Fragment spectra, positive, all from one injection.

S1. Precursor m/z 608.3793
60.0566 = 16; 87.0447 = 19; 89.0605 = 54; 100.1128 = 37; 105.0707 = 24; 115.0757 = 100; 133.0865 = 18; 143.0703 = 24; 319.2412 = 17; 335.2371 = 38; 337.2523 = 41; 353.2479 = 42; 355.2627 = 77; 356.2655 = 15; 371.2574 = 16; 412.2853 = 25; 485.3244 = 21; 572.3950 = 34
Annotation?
C33H54NO9+; most likely C33H53NO9 as [M+H]+. No structure assigned. A better scan would help confirm this. Elutes at 848 s.
Annotated peaks: 87.0447 C4H7O2+; 100.1128 C6H14N+; 105.0707 C8H9+; 115.0757 C6H11O2+; 319.2412 C24H31+; 337.2523 C24H33O+; 353.2479 C24H33O2+; 355.2627 C24H35O2+; 371.2574 C24H35O3+; 412.2853 C26H38NO3+ loss of C7H16O6

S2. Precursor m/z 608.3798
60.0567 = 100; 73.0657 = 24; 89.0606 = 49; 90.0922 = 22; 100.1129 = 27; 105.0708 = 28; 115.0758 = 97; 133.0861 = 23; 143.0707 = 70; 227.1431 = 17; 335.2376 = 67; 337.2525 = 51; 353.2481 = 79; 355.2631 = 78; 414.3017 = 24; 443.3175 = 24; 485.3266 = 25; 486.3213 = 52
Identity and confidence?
C33H54NO9+; most likely C33H53NO9 as [M+H]+. No structure assigned. A better scan would help confirm this. Elutes at 838 s.
Annotated peaks: 73.0657 C4H9O+; 90.0922 C4H12NO+; 100.1129 C6H14N+; 105.0708 C8H9+; 115.0758 C6H11O2+; 227.1431 C16H19O+; 337.2525 C24H33O+; 353.2481 C24H33O2+; 355.2631 C24H35O2+; 414.3017 C26H40NO3+ loss of C7H14O6; 443.3175 C28H43O4+ loss of C5H11NO5; 485.3266 C30H45O5+ loss of C3H9NO4; 486.3213 C29H44NO5+ loss of C4H10O4

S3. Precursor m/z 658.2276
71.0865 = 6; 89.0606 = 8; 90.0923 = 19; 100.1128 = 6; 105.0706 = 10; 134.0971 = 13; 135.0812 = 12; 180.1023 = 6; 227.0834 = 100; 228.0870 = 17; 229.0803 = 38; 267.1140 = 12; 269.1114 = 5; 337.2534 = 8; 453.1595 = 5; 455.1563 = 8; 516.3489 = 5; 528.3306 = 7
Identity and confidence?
Small ions: 134.0971 C9H12N+, 105.0706 C8H9+, 100.1128 C6H14N+, 90.0923 C4H12NO+, 89.0606 C4H9O2+, 71.0865 C5H11+. No formula scored well. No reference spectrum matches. Elutes at 858 s.

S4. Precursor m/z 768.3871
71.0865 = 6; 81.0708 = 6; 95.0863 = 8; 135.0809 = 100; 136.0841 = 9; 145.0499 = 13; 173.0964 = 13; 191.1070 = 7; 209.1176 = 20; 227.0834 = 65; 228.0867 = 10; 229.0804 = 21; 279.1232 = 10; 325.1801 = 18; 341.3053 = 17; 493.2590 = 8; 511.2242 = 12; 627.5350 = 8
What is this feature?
Small ions: 95.0863 C7H11+, 81.0708 C6H9+, 71.0865 C5H11+. No formula scored well. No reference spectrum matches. Elutes at 844 s.

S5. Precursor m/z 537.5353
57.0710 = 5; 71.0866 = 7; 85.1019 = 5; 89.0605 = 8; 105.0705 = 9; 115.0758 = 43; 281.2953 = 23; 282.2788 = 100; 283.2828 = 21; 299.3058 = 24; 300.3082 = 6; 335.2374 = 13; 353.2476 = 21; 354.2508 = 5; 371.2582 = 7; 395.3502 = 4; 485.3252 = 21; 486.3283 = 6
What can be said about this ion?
C34H69N2O2+; most likely C34H68N2O2 as [M+H]+. No structure assigned. Elutes at 839 s.
Candidates for C34H68N2O2 [M+H]+, with the chance of each: N-[2-(hexadecanoylamino)ethyl]hexadecanamide, CCCCCCCCCCCCCCCC(=O)NCCNC(=O)CCCCCCCCCCCCCCC: 0.30; 2-hexyl-N-[2-(2-hexyldecanoylamino)ethyl]decanamide, CCCCCCCCC(CCCCCC)C(=O)NCCNC(=O)C(CCCCCC)CCCCCCCC: 0.05; not listed: 0.65
Annotated peaks: 57.0710 C4H9+; 71.0866 C5H11+; 85.1019 C6H13+; 105.0705 C8H9+; 115.0758 C6H11O2+; 281.2953 C18H37N2+; 282.2788 C18H36NO+; 299.3058 C18H39N2O+

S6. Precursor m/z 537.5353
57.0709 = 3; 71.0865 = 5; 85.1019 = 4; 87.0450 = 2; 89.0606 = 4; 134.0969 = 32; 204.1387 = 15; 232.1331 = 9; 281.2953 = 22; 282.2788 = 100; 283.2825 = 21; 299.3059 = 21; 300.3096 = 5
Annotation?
Tentatively N-[2-(hexadecanoylamino)ethyl]hexadecanamide, CCCCCCCCCCCCCCCC(=O)NCCNC(=O)CCCCCCCCCCCCCCC or a related isomer (C34H68N2O2, [M+H]+). Likely class: Fatty Acyls. Elutes at 860 s.
Candidates for C34H68N2O2 [M+H]+, with the chance of each: N-[2-(hexadecanoylamino)ethyl]hexadecanamide, CCCCCCCCCCCCCCCC(=O)NCCNC(=O)CCCCCCCCCCCCCCC: 0.64; not listed: 0.36
Annotated peaks: 71.0865 C5H11+; 134.0969 C9H12N+; 281.2953 C18H37N2+; 282.2788 C18H36NO+; 299.3059 C18H39N2O+

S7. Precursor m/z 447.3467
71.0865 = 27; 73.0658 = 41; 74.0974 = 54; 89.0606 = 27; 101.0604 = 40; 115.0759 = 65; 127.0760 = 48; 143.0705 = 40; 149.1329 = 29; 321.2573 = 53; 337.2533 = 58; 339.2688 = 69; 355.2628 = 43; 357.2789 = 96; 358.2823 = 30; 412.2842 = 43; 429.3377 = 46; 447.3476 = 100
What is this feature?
[M+H-H2O]+ of C28H48O5; probably CCC(O)COC(=O)CCC(C)C1CCC2C3CCC4CC(O)CCC4(C)C3CC(O)C12C or a near isomer. Elutes at 838 s.
Annotated peaks: 71.0865 C5H11+; 73.0658 C4H9O+; 101.0604 C5H9O2+; 115.0759 C6H11O2+; 127.0760 C7H11O2+; 149.1329 C11H17+; 357.2789 C24H37O2+ loss of C4H10O2; 429.3377 C28H45O3+ loss of H2O; 447.3476 C28H47O4+ precursor

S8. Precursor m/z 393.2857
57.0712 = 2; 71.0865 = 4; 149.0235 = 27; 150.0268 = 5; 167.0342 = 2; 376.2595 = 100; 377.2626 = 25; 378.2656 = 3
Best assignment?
Tentative composition C21H37N4O3+. Elutes at 846 s.
Candidates for C21H33N3O3 [M+NH4]+, with the chance of each: CC(C)(C)C(=O)Nc1cc(NC(=O)C(C)(C)C)cc(NC(=O)C(C)(C)C)c1: 0.25; not listed: 0.75
Annotated peaks: 71.0865 C5H11+; 149.0235 C8H5O3+; 376.2595 C21H34N3O3+ loss of NH3

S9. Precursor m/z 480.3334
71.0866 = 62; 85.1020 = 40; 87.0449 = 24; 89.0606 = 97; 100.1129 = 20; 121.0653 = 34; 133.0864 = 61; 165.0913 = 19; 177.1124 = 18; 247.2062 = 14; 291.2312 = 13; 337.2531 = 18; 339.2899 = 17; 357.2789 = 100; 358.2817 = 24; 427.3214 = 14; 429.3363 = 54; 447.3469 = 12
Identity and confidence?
Tentative composition C27H46NO6+. A better scan would help confirm this. Elutes at 857 s.
Annotated peaks: 71.0866 C5H11+; 85.1020 C6H13+; 87.0449 C4H7O2+; 121.0653 C8H9O+; 165.0913 C10H13O2+; 247.2062 C17H27O+; 291.2312 C19H31O2+ loss of C8H15NO4; 337.2531 C24H33O+ loss of C3H13NO5; 339.2899 C21H39O3+ loss of C6H7NO3; 357.2789 C24H37O2+ loss of C3H9NO4

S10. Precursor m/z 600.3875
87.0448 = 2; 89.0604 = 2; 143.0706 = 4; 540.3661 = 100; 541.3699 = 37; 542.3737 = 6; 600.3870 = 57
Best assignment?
Tentative composition C33H55NNaO7+. Elutes at 853 s.
Annotated peaks: 540.3661 C31H51NNaO5+ loss of C2H4O2; 600.3870 C33H55NNaO7+ precursor

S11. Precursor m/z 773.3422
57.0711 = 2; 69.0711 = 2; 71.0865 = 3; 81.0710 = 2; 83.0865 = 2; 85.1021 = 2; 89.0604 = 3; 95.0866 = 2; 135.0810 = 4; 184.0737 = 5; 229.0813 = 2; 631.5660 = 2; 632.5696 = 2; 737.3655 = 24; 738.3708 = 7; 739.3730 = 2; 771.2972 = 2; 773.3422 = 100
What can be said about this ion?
Precursor loses HCl to 737.3655. Small ions: 95.0866 C7H11+, 89.0604 C4H9O2+, 85.1021 C6H13+, 83.0865 C6H11+, 81.0710 C6H9+, 71.0865 C5H11+, 69.0711 C5H9+, 57.0711 C4H9+. No formula scored well. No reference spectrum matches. Elutes at 843 s.

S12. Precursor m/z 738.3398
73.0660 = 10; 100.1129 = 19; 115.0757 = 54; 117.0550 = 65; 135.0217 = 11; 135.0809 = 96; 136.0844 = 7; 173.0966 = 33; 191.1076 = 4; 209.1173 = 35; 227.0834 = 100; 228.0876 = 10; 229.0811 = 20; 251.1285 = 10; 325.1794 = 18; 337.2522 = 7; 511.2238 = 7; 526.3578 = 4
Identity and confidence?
Small ions: 117.0550 C5H9O3+, 100.1129 C6H14N+, 73.0660 C4H9O+. No formula scored well. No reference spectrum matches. Elutes at 854 s.

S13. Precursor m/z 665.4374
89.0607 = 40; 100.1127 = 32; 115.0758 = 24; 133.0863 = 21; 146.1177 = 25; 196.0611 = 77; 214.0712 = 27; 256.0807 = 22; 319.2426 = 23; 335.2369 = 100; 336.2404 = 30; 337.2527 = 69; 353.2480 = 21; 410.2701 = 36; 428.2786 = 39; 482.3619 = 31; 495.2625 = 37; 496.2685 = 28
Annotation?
Small ions: 100.1127 C6H14N+, 89.0607 C4H9O2+. Often a marker: 89.0607 (polyethylene glycol unit); isomers are possible. No formula scored well. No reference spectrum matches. Elutes at 842 s.

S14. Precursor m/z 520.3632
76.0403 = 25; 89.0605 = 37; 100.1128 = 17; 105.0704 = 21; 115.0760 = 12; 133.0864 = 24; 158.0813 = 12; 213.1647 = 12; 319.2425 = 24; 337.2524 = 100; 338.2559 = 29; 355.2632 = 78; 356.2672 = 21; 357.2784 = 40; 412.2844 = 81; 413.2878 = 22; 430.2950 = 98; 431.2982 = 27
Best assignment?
Tentative composition C30H50NO6+. Elutes at 845 s.
Annotated peaks: 76.0403 C2H6NO2+; 100.1128 C6H14N+; 105.0704 C8H9+; 115.0760 C6H11O2+; 158.0813 C7H12NO3+; 213.1647 C16H21+; 355.2632 C24H35O2+ loss of C6H15NO4; 357.2784 C24H37O2+ loss of C6H13NO4; 412.2844 C23H40O6+•; 430.2950 C26H40NO4+ loss of C4H10O2

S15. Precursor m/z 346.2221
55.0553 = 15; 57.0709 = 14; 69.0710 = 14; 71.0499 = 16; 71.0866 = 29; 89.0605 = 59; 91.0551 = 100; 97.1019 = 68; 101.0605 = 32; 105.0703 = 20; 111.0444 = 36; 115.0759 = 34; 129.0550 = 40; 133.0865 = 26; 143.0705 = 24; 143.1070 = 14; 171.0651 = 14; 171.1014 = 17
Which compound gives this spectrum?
Tentative composition C17H32NO6+. Elutes at 848 s.
Annotated peaks: 55.0553 C4H7+; 57.0709 C4H9+; 69.0710 C5H9+; 71.0499 C4H7O+; 71.0866 C5H11+; 89.0605 C4H9O2+; 91.0551 C7H7+; 97.1019 C7H13+; 101.0605 C5H9O2+; 105.0703 C8H9+; 111.0444 C6H7O2+; 115.0759 C6H11O2+; 129.0550 C6H9O3+; 133.0865 C6H13O3+; 143.1070 C8H15O2+; 171.0651 C8H11O4+ loss of C9H21NO2; 171.1014 C9H15O3+ loss of C8H17NO3

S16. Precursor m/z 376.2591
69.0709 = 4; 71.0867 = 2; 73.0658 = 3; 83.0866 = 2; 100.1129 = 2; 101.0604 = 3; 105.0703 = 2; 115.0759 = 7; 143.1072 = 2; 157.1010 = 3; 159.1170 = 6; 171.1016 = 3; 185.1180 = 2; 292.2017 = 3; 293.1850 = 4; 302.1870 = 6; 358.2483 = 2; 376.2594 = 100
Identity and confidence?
C21H34N3O3+; most likely C21H33N3O3 as [M+H]+. No structure assigned. Elutes at 846 s.
Candidates for C21H33N3O3 [M+H]+, with the chance of each: CC(C)(C)C(=O)Nc1cc(NC(=O)C(C)(C)C)cc(NC(=O)C(C)(C)C)c1: 0.14; not listed: 0.86
Annotated peaks: 69.0709 C5H9+; 71.0867 C5H11+; 73.0658 C4H9O+; 83.0866 C6H11+; 100.1129 C6H14N+; 101.0604 C5H9O2+; 105.0703 C8H9+; 115.0759 C6H11O2+; 143.1072 C8H15O2+; 157.1010 C12H13+; 159.1170 C12H15+; 171.1016 C9H15O3+; 185.1180 C10H17O3+ loss of C11H17N3; 292.2017 C16H26N3O2+ loss of C5H8O; 302.1870 C17H24N3O2+ loss of C4H10O; 358.2483 C21H32N3O2+ loss of H2O; 376.2594 C21H34N3O3+ precursor

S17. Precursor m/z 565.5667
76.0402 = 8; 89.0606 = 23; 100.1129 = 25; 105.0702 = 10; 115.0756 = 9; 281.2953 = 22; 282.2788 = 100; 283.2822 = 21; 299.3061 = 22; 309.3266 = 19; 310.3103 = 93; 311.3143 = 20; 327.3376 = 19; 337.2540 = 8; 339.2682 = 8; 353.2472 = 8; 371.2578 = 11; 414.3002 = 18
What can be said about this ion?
Tentatively N-[2-(hexadecanoylamino)ethyl]octadecanamide, CCCCCCCCCCCCCCCCCC(=O)NCCNC(=O)CCCCCCCCCCCCCCC or a related isomer (C36H72N2O2, [M+H]+). Elutes at 857 s.
Candidates for C36H72N2O2 [M+H]+, with the chance of each: N-[2-(hexadecanoylamino)ethyl]octadecanamide, CCCCCCCCCCCCCCCCCC(=O)NCCNC(=O)CCCCCCCCCCCCCCC: 0.70; not listed: 0.30
Annotated peaks: 76.0402 C2H6NO2+; 100.1129 C6H14N+; 105.0702 C8H9+; 115.0756 C6H11O2+; 281.2953 C18H37N2+; 282.2788 C18H36NO+; 299.3061 C18H39N2O+; 309.3266 C20H41N2+; 310.3103 C20H40NO+; 327.3376 C20H43N2O+

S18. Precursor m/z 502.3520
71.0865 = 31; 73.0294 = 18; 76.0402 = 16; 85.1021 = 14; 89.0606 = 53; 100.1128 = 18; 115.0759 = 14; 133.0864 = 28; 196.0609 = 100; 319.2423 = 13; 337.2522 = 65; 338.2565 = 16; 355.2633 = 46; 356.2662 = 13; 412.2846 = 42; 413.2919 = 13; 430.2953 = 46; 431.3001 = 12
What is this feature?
Tentative composition C30H48NO5+. A better scan would help confirm this. Elutes at 844 s.
Annotated peaks: 71.0865 C5H11+; 73.0294 C3H5O2+; 76.0402 C2H6NO2+; 85.1021 C6H13+; 100.1128 C6H14N+; 115.0759 C6H11O2+; 196.0609 C9H10NO4+; 337.2522 C24H33O+ loss of C6H15NO4; 355.2633 C24H35O2+ loss of C6H13NO3; 412.2846 C26H38NO3+ loss of C4H10O2; 413.2919 C26H39NO3+•; 430.2953 C26H40NO4+ loss of C4H8O

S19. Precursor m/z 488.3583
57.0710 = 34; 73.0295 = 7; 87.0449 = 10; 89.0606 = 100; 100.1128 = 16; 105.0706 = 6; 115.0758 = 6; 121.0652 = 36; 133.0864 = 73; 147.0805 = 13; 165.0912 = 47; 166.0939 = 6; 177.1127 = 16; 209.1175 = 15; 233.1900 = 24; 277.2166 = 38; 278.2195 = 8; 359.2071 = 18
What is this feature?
[M+NH4]+ of C26H46O7, probably CC(C)(C)CC(C)(C)c1ccc(OCCOCCOCCOCCOCCOCCO)cc1. Elutes at 840 s.
Candidates for C26H46O7 [M+NH4]+, with the chance of each: CC(C)(C)CC(C)(C)c1ccc(OCCOCCOCCOCCOCCOCCO)cc1: 0.76; not listed: 0.24
Annotated peaks: 57.0710 C4H9+; 73.0295 C3H5O2+; 87.0449 C4H7O2+; 105.0706 C8H9+; 115.0758 C6H11O2+; 121.0652 C8H9O+; 147.0805 C10H11O+; 165.0912 C10H13O2+; 209.1175 C12H17O3+; 233.1900 C16H25O+; 359.2071 C18H31O7+ loss of C8H19N

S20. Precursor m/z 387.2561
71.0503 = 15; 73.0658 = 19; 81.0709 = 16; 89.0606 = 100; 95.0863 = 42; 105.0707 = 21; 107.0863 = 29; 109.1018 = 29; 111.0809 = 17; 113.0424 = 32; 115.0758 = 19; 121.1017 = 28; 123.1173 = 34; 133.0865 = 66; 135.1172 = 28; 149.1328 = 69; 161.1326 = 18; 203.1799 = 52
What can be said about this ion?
Small ions: 161.1326 C12H17+, 149.1328 C11H17+, 135.1172 C10H15+, 123.1173 C9H15+, 121.1017 C9H13+, 109.1018 C8H13+, 107.0863 C8H11+, 105.0707 C8H9+, 95.0863 C7H11+, 89.0606 C4H9O2+, 81.0709 C6H9+, 73.0658 C4H9O+, 71.0503 C4H7O+. Often a marker: 89.0606 (polyethylene glycol unit); isomers are possible. No formula scored well. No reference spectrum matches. Elutes at 839 s.

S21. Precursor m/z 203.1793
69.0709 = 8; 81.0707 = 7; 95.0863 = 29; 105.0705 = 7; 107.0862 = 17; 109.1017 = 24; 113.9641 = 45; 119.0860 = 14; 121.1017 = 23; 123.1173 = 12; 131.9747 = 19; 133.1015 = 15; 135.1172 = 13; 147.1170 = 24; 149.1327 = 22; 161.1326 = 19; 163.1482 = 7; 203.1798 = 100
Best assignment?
Ion formula C15H23+; adduct and structure open. Elutes at 842 s.
Annotated peaks: 69.0709 C5H9+ loss of C10H14; 81.0707 C6H9+ loss of C9H14; 95.0863 C7H11+ loss of C8H12; 105.0705 C8H9+ loss of C7H14; 107.0862 C8H11+ loss of C7H12; 109.1017 C8H13+ loss of C7H10; 119.0860 C9H11+ loss of C6H12; 121.1017 C9H13+ loss of C6H10; 123.1173 C9H15+ loss of C6H8; 133.1015 C10H13+ loss of C5H10; 135.1172 C10H15+ loss of C5H8; 147.1170 C11H15+ loss of C4H8; 149.1327 C11H17+ loss of C4H6; 161.1326 C12H17+ loss of C3H6; 163.1482 C12H19+ loss of C3H4; 203.1798 C15H23+ precursor

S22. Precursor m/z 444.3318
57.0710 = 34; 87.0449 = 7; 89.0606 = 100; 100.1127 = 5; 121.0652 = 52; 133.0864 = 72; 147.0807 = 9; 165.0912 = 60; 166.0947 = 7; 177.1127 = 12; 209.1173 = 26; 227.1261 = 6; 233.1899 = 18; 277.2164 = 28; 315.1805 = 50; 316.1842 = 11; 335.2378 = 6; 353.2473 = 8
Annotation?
[M+NH4]+ of C24H42O6, probably CC(C)(C)CC(C)(C)c1ccc(OCCOCCOCCOCCOCCO)cc1. Elutes at 845 s.
Candidates for C24H42O6 [M+NH4]+, with the chance of each: CC(C)(C)CC(C)(C)c1ccc(OCCOCCOCCOCCOCCO)cc1: 0.75; not listed: 0.25
Annotated peaks: 57.0710 C4H9+; 87.0449 C4H7O2+; 121.0652 C8H9O+; 147.0807 C10H11O+; 165.0912 C10H13O2+; 209.1173 C12H17O3+; 233.1899 C16H25O+; 315.1805 C16H27O6+ loss of C8H19N

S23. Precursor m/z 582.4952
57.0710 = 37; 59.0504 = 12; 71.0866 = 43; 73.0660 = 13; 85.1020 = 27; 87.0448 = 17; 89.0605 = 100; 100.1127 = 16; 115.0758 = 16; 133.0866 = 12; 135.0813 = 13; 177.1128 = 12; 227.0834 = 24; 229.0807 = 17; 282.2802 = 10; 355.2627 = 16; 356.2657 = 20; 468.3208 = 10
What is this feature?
Tentatively CCCCCCCCCCCCCCCCCOCCOCCOCCOCCOCCOCCOCCO or a related isomer (C31H64O8, [M+NH4]+). Likely class: Organooxygen compounds. Elutes at 841 s.
Candidates for C31H64O8 [M+NH4]+, with the chance of each: CCCCCCCCCCCCCCCCCOCCOCCOCCOCCOCCOCCOCCO: 0.24; CCCCCCCCCCCCCCCOCC(C)OCC(C)OCCOCCOCCOCCOCCO: 0.04; CCCCCCCCCCCCCCOCC(C)OCC(C)OCC(C)OCCOCCOCCOCCO: 0.04; not listed: 0.68
Annotated peaks: 57.0710 C4H9+; 59.0504 C3H7O+; 71.0866 C5H11+; 73.0660 C4H9O+; 85.1020 C6H13+; 87.0448 C4H7O2+; 115.0758 C6H11O2+; 135.0813 C9H11O+; 282.2802 C18H36NO+

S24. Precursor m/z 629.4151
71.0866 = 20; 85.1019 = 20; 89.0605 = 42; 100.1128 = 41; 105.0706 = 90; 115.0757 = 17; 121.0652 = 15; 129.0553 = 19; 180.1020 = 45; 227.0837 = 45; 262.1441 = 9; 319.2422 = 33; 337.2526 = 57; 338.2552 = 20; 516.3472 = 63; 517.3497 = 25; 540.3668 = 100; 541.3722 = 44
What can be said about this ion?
C36H57N2O7+; most likely C36H53NO7 as [M+NH4]+. No structure assigned. Elutes at 842 s.
Annotated peaks: 71.0866 C5H11+; 85.1019 C6H13+; 100.1128 C6H14N+; 105.0706 C8H9+; 115.0757 C6H11O2+; 121.0652 C8H9O+; 129.0553 C6H9O3+; 180.1020 C10H14NO2+; 227.0837 C13H11N2O2+; 262.1441 C15H20NO3+; 319.2422 C24H31+; 337.2526 C24H33O+; 516.3472 C34H46NO3+ loss of C2H11NO4

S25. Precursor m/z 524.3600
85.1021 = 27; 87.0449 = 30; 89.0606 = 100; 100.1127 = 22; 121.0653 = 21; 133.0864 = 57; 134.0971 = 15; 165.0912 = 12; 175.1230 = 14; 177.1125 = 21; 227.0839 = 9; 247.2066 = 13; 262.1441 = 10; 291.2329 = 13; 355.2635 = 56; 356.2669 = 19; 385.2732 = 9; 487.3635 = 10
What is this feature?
Small ions: 134.0971 C9H12N+, 100.1127 C6H14N+, 89.0606 C4H9O2+, 87.0449 C4H7O2+, 85.1021 C6H13+. Often a marker: 89.0606 (polyethylene glycol unit); isomers are possible. No formula scored well. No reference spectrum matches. Elutes at 851 s.

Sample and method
Source: Fusarium fujikuroi
MS platform: Q Exactive
Treatment: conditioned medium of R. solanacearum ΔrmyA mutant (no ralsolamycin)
Material: culture extract
Medium: high-nitrogen ICI medium (60 mM NH4NO3)
Title: Fusarium
